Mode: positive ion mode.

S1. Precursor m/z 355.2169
peak 107.070 100 "C4H11O3+"; peak 187.028 24 "C4H11O6S+ loss of C12H24"; peak 275.259 16 "C16H35O3+ loss of SO3"; peak 89.060 11 "C4H9O2+"; peak 108.076 8; peak 169.194 5 "C12H25+ loss of C4H10O6S"; peak 336.199 5; peak 85.103 5 "C6H13+"; peak 113.131 4 "C8H17+"; peak 229.035 4; peak 277.262 4; peak 318.881 4; peak 127.147 3; peak 221.926 3
Interpretation: Likely 2-(2-dodecoxyethoxy)ethyl hydrogen sulfate, CCCCCCCCCCCCOCCOCCOS(=O)(=O)O or a close isomer (C16H34O6S, [M+H]+). Likely class: Organic sulfuric acids and derivatives. Eluted at 6.0 min.
Chance of each structure for C16H34O6S [M+H]+: 2-(2-dodecoxyethoxy)ethyl hydrogen sulfate, CCCCCCCCCCCCOCCOCCOS(=O)(=O)O, p=0.73; other, p=0.27

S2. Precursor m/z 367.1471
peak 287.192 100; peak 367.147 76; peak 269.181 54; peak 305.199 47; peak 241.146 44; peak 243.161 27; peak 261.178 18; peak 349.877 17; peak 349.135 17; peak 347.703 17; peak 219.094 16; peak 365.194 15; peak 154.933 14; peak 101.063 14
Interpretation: Neutral losses: H2O to 349.135, SO3 to 287.192. Eluted at 5.9 min.

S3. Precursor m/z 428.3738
peak 428.373 100 "C25H50NO4+ precursor"; peak 309.278 56 "C20H37O2+ loss of C5H13NO2"; peak 310.278 10 "C19H36NO2+ loss of C6H14O2"; peak 410.183 3; peak 311.280 3; peak 237.172 3; peak 369.152 3; peak 189.094 2; peak 191.130 2 "C9H19O4+"; peak 340.210 2; peak 339.676 2; peak 425.977 2; peak 369.182 2; peak 136.927 2
Interpretation: Ion formula probably C25H50NO4+. Eluted at 6.2 min.

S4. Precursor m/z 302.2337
peak 302.233 100 "C16H32NO4+ precursor"; peak 240.233 36 "C15H30NO+ loss of CH2O3"; peak 256.227 19 "C15H30NO2+ loss of CH2O2"; peak 102.056 11 "C4H8NO2+"; peak 241.235 9; peak 257.228 3; peak 183.184 1; peak 134.052 1; peak 250.081 1; peak 137.134 1; peak 103.056 1; peak 200.161 1; peak 135.054 1; peak 249.904 1
Interpretation: Ion C16H32NO4+, likely [M+H]+ of C16H31NO4; structure open. Likely class: Carboxylic acids and derivatives. Eluted at 4.7 min.
Chance of each structure for C16H31NO4 [M+H]+: 2-[carboxymethyl(dodecyl)amino]acetic acid, CCCCCCCCCCCCN(CC(=O)O)CC(=O)O, p=0.15; 2-(undecylamino)pentanedioic acid, CCCCCCCCCCCNC(CCC(=O)O)C(=O)O, p=0.05; other, p=0.80

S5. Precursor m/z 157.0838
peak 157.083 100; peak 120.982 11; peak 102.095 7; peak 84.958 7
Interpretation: Likely inorganic or metal-containing ion. This scan alone may not settle the call. Eluted at 4.1 min.

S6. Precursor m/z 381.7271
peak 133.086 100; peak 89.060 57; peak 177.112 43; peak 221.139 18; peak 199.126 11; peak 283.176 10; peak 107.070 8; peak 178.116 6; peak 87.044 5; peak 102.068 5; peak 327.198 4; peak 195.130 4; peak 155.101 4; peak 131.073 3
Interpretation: Low-mass fragments fit 107.070 C4H11O3+, 89.060 C4H9O2+. Eluted at 3.2 min.

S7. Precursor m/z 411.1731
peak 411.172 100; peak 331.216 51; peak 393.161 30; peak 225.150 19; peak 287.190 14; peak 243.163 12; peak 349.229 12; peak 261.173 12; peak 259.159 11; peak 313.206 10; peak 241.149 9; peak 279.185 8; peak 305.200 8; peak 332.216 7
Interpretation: Tentative formulas, best first: C23H27N2O3S+ (score 0.21, explains 77%). Neutral losses: H2O to 393.161, SO3 to 331.216. Eluted at 6.0 min.

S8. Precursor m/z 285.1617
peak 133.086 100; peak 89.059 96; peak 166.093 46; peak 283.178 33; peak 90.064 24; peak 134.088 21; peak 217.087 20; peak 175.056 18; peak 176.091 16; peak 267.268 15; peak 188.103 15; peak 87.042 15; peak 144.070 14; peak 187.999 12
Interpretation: Low-mass fragments fit 89.059 C4H9O2+. Eluted at 2.9 min.

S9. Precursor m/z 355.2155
peak 107.071 100 "C4H11O3+"; peak 187.028 17 "C4H11O6S+ loss of C12H24"; peak 275.259 16 "C16H35O3+ loss of SO3"; peak 108.075 8; peak 276.260 6; peak 89.061 3; peak 188.030 3; peak 127.149 2; peak 125.081 2; peak 90.062 2; peak 113.133 2; peak 294.238 1; peak 99.119 1; peak 205.194 1
Interpretation: Likely 2-(2-dodecoxyethoxy)ethyl hydrogen sulfate, CCCCCCCCCCCCOCCOCCOS(=O)(=O)O or a close isomer (C16H34O6S, [M+H]+). Eluted at 6.1 min.
Chance of each structure for C16H34O6S [M+H]+: 2-(2-dodecoxyethoxy)ethyl hydrogen sulfate, CCCCCCCCCCCCOCCOCCOS(=O)(=O)O, p=0.75; other, p=0.25

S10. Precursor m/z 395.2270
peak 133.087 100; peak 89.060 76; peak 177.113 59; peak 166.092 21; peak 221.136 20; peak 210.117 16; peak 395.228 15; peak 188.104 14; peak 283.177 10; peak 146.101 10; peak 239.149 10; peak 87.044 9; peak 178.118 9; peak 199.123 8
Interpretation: Low-mass fragments fit 89.060 C4H9O2+, 87.044 C4H7O2+. Eluted at 3.2 min.

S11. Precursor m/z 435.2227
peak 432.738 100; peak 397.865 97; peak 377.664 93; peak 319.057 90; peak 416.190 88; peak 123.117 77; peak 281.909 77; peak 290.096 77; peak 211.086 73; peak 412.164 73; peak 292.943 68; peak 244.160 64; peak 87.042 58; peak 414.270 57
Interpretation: Low-mass fragments fit 87.042 C4H7O2+. Eluted at 2.9 min.

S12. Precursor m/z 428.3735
peak 428.372 100 "C25H50NO4+ precursor"; peak 309.280 87 "C20H37O2+ loss of C5H13NO2"; peak 310.284 24; peak 426.347 14; peak 426.293 13; peak 177.114 9; peak 328.204 6; peak 410.194 6; peak 337.086 6; peak 174.089 5; peak 129.094 5; peak 362.344 5 "C24H44NO+ loss of CH6O3"; peak 405.183 5; peak 252.169 5
Interpretation: Ion formula probably C25H50NO4+. Eluted at 6.3 min.

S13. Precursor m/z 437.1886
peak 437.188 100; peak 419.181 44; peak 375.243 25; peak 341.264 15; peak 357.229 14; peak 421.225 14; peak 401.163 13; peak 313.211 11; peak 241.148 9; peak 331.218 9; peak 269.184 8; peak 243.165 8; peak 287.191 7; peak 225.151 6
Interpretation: Neutral losses: H2O to 419.181. Eluted at 6.2 min.

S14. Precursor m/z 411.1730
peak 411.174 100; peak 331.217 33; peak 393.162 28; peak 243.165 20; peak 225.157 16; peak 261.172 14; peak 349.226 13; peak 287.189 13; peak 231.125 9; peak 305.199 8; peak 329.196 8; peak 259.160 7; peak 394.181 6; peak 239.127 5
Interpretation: Neutral losses: H2O to 393.162, SO3 to 331.217. Eluted at 6.0 min.

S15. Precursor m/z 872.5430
peak 872.541 100 "C38H82NO20+ precursor"; peak 177.113 11 "C8H17O4+"; peak 855.511 10 "C38H79O20+ loss of NH3"; peak 133.087 10 "C6H13O3+"; peak 856.531 3; peak 221.136 2; peak 89.061 2 "C4H9O2+"; peak 222.138 2; peak 131.070 2 "C6H11O3+"; peak 857.529 2; peak 87.056 1; peak 441.264 1 "C27H37O5+"; peak 117.094 1; peak 87.044 1 "C4H7O2+"
Interpretation: [M+NH4]+ of C38H78O20; best candidate, uncertain: OCCOCCOCCOCCOCCOCCOCCOCCOCCOCCOCCOCCOCCOCCOCCOCCOCCOCCOCCO. Likely class: Organooxygen compounds. Eluted at 3.3 min.
Chance of each structure for C38H78O20 [M+NH4]+: OCCOCCOCCOCCOCCOCCOCCOCCOCCOCCOCCOCCOCCOCCOCCOCCOCCOCCOCCO, p=0.62; other, p=0.38

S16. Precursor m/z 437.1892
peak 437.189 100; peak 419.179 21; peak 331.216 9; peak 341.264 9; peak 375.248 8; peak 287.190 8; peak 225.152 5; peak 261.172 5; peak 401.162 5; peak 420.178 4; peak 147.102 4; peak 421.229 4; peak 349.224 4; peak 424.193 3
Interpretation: Neutral losses: H2O to 419.179. Eluted at 6.1 min.

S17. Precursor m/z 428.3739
peak 428.376 100 "C25H50NO4+ precursor"; peak 309.279 89 "C20H37O2+ loss of C5H13NO2"; peak 310.283 33; peak 426.364 5; peak 392.176 4; peak 90.068 3; peak 312.285 3; peak 271.826 3; peak 211.912 3; peak 152.068 3; peak 231.980 2; peak 305.177 2; peak 205.092 2; peak 231.123 2
Interpretation: The ion is C25H50NO4+. This scan alone may not settle the call. Eluted at 6.2 min.

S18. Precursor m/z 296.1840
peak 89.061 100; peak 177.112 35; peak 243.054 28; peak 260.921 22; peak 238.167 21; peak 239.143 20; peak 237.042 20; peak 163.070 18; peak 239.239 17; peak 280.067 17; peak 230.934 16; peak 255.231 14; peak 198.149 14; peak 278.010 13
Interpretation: Ion formula probably C16H26NO4+. This scan alone may not settle the call. Some main peaks are unassigned, so the spectrum may be mixed. Eluted at 3.0 min.

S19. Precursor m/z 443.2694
peak 363.310 100 "C20H43O5+ loss of SO3"; peak 364.314 24; peak 195.123 15 "C8H19O5+"; peak 383.162 5; peak 365.310 4; peak 419.182 4; peak 350.195 3; peak 177.115 3; peak 117.097 3; peak 89.059 3; peak 133.093 3; peak 364.273 3; peak 429.267 3; peak 424.134 3
Interpretation: Tentatively CCCCCCCCCCCCOCCOCCOCCOCCOS(=O)(=O)O or a related isomer (C20H42O8S, [M+H]+). This scan alone may not settle the call. Eluted at 6.2 min.
Chance of each structure for C20H42O8S [M+H]+: CCCCCCCCCCCCOCCOCCOCCOCCOS(=O)(=O)O, p=0.53; other, p=0.47

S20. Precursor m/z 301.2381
peak 209.192 100 "C14H25O+ loss of C3H8O3"; peak 191.180 43 "C14H23+ loss of C3H10O4"; peak 95.090 31; peak 283.233 25; peak 256.227 22; peak 192.182 20; peak 125.133 20 "C9H17+ loss of C8H16O4"; peak 227.213 17; peak 102.052 14; peak 109.102 13 "C8H13+ loss of C9H20O4"; peak 150.140 13; peak 301.240 13 "C17H33O4+ precursor"; peak 187.157 12; peak 292.214 12
Interpretation: Ion C17H33O4+, likely [M+H]+ of C17H32O4; structure open. Eluted at 6.1 min.

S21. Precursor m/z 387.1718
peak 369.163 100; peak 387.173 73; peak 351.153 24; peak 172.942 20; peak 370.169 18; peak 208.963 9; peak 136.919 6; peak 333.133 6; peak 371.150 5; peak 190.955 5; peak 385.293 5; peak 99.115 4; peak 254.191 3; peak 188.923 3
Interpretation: Neutral losses: H2O to 369.163, 2 H2O to 351.153. Eluted at 6.2 min.

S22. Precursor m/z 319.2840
peak 151.097 100 "C6H15O4+ loss of C12H24"; peak 89.059 69; peak 133.087 30; peak 233.935 24; peak 232.938 23; peak 319.288 22 "C18H39O4+ precursor"; peak 89.087 22; peak 203.042 18; peak 152.101 15; peak 213.219 15 "C14H29O+ loss of C4H10O3"; peak 249.228 14; peak 317.214 12; peak 258.258 12
Interpretation: Tentatively Triethylene Glycol Monododecyl Ether, CCCCCCCCCCCCOCCOCCOCCO or a related isomer (C18H38O4, [M+H]+). Likely class: Organooxygen compounds. Eluted at 6.1 min.
Chance of each structure for C18H38O4 [M+H]+: Triethylene Glycol Monododecyl Ether, CCCCCCCCCCCCOCCOCCOCCO, p=0.52; other, p=0.48

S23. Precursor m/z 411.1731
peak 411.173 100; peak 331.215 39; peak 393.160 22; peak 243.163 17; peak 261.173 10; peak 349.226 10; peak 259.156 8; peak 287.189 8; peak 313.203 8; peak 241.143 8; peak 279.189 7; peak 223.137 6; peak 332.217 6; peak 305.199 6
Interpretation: Tentative formulas, best first: C17H33O7P2+ (score 0.13, explains 83%). Neutral losses: H2O to 393.160, SO3 to 331.215. Eluted at 6.0 min.

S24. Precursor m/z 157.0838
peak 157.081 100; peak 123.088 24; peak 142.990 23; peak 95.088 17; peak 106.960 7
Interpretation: Likely inorganic or metal-containing ion. This scan alone may not settle the call. Eluted at 4.1 min.

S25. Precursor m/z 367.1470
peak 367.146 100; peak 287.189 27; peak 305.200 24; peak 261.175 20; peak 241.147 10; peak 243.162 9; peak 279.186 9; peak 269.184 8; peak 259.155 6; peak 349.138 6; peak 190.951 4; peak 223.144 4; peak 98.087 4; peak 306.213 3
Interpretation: Neutral losses: H2O to 349.138, SO3 to 287.189. Eluted at 5.9 min.

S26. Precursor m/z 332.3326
peak 332.332 100 "C23H42N+ precursor"; peak 240.266 13 "C16H34N+ loss of C7H8"; peak 91.054 9 "C7H7+"; peak 301.139 4; peak 296.067 2; peak 323.874 2; peak 241.268 2; peak 307.187 2; peak 293.215 1
Interpretation: [M]+ of C23H42N: Benzyl-dimethyl-tetradecylammonium, CCCCCCCCCCCCCC[N+](C)(C)Cc1ccccc1, or an isomer much like it. Likely class: Benzene and substituted derivatives. This scan alone may not settle the call. Eluted at 6.3 min.
Chance of each structure: Benzyl-dimethyl-tetradecylammonium, CCCCCCCCCCCCCC[N+](C)(C)Cc1ccccc1 as [M]+, p=0.39; N-benzylhexadecan-1-amine, CCCCCCCCCCCCCCCCNCc1ccccc1 as [M+H]+, p=0.04; Piptamine(antibiotic), CCCCCCCCCCCCCCCN(C)Cc1ccccc1 as [M+H]+, p=0.04; other, p=0.53

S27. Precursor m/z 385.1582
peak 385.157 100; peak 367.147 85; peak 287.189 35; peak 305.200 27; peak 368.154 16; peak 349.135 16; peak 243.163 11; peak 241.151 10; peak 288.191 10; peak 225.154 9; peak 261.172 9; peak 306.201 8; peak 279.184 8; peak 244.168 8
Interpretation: Tentative formulas, best first: C21H25N2O3S+ (score 0.59, explains 85%). The first would be C21H24N2O3S as [M+H]+. If C21H25N2O3S+: assigned ions: 367.147 C21H23N2O2S+, 349.135 C21H21N2OS+, 305.200 C21H25N2+, 279.184 C19H23N2+, 244.168 C16H22NO+. Neutral losses: H2O to 367.147, 2 H2O to 349.135, SO3 to 305.200. Eluted at 5.8 min.

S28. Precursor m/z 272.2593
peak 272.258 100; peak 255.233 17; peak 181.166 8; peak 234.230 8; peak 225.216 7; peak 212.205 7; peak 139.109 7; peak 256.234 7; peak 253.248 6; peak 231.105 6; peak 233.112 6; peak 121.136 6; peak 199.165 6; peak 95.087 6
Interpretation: Ion formula probably C16H34NO2+. Eluted at 6.1 min.

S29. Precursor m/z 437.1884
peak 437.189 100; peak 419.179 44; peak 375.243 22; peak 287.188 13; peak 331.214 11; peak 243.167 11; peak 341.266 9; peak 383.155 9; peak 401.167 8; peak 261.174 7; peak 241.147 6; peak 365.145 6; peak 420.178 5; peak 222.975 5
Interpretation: Neutral losses: H2O to 419.179, 2 H2O to 401.167, 3 H2O to 383.155. Eluted at 6.1 min.

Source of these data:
Source: Homo sapiens
Acquired on: maXis
Preparation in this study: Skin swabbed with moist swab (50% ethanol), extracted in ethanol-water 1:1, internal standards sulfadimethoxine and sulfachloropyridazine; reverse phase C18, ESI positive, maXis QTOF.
Clinical group: healthy
Material: facial skin swab
Method: C18 reverse phase, ESI positive, maXis
Extract: ethanol-water 1:1
Dataset: Shiseido skin samples
Tags: skin, beauty products
